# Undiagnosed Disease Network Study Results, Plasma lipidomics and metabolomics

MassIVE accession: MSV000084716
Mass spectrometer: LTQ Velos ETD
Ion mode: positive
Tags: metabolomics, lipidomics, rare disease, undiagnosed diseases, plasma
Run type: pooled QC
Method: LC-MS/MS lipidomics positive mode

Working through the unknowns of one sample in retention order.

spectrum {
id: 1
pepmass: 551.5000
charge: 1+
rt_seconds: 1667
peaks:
95.086;56 "C7H11+"
96.089;2
97.101;19 "C7H13+"
109.101;42 "C8H13+"
111.117;6 "C8H15+"
121.102;3 "C9H13+"
123.117;22 "C9H15+"
125.133;4 "C9H17+"
135.117;3 "C10H15+"
137.133;12 "C10H17+"
151.148;4 "C11H19+"
165.164;4 "C12H21+"
221.227;5 "C16H29+"
239.238;27 "C16H31O+"
551.505;100 "C35H67O4+ precursor"
}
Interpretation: Composition C35H67O4+; not identified further. Likely class: Glycerolipids. Confidence 1.00.

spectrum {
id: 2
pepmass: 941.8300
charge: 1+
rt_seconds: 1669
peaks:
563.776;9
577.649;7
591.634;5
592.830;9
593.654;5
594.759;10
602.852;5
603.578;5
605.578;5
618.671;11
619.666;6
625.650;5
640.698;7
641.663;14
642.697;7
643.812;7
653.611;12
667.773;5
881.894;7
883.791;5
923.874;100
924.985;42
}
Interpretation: Composition C59H109N2O6+; not identified further. Another ion of the same compound would help confirm this.

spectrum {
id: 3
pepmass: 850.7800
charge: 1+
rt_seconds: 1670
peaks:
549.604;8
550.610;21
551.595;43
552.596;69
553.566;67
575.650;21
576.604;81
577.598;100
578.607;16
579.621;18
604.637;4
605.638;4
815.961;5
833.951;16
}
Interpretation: Ion formula probably C53H102NO6+. What was isolated is the M+2 isotope of that ion.

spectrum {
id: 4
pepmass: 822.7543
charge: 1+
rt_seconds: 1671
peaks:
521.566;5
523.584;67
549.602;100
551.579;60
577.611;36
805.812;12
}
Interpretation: Composition C51H100NO6+; not identified further. This scan alone may not settle the call.

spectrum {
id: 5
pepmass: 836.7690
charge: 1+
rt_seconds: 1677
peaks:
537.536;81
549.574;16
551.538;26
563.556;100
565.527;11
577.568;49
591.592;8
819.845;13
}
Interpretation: Ion formula probably C52H102NO6+. This scan alone may not settle the call.

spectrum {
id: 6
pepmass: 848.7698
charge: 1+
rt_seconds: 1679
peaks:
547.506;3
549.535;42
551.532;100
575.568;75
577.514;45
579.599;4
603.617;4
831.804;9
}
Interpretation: Composition C53H102NO6+; not identified further. This scan alone may not settle the call.

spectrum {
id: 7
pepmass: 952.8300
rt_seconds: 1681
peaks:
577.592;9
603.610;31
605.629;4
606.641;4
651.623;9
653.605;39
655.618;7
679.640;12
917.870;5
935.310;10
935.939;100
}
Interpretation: Ion formula probably C61H110NO6+. Some main peaks are unassigned, so the spectrum may be mixed.

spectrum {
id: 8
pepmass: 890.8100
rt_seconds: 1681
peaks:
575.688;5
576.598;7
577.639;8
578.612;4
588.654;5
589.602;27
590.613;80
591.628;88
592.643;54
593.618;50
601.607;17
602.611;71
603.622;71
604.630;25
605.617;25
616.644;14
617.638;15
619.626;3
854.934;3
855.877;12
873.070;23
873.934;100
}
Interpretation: Ion formula probably C56H106NO6+. What was isolated is the M+2 isotope of that ion.

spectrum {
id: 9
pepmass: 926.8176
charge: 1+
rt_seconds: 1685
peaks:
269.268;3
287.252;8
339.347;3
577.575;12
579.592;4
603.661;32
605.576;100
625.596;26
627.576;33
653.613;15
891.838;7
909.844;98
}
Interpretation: Ion formula probably C59H108NO6+.

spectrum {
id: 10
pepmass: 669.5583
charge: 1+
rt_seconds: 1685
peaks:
135.117;3
147.117;6 "C11H15+"
161.133;6 "C12H17+"
283.264;3
301.215;100 "C18H30NaO2+"
369.353;14 "C27H45+"
669.560;77 "C45H74NaO2+ precursor"
}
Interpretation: Tentatively the lipid CE 18:3 (C45H74O2, [M+Na]+). Confidence 0.55.

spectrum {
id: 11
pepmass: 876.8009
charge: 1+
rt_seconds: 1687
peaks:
577.629;100 "C40H81O+"
578.456;13 "C35H62O6+•"
603.609;66 "C41H79O2+"
604.489;9
859.816;16
860.783;3
}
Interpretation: Ion formula probably C55H106NO6+.

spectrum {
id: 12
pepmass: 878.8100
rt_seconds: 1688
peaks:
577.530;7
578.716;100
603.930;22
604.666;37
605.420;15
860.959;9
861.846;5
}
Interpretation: Ion formula probably C55H106NO6+. What was isolated is the M+2 isotope of that ion.

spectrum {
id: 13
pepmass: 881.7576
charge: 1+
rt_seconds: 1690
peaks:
577.555;8
580.545;5
581.600;4
599.572;100 "C39H76NaO2+"
600.512;6
603.636;6
625.594;71
626.524;5
}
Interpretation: Ion formula probably C55H102NaO6+.

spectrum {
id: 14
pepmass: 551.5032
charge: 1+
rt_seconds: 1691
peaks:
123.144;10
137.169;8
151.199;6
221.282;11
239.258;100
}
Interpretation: Ion formula probably C35H67O4+.

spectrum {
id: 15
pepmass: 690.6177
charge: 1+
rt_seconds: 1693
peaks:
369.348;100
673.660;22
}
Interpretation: Ion formula probably C47H80NO2+.
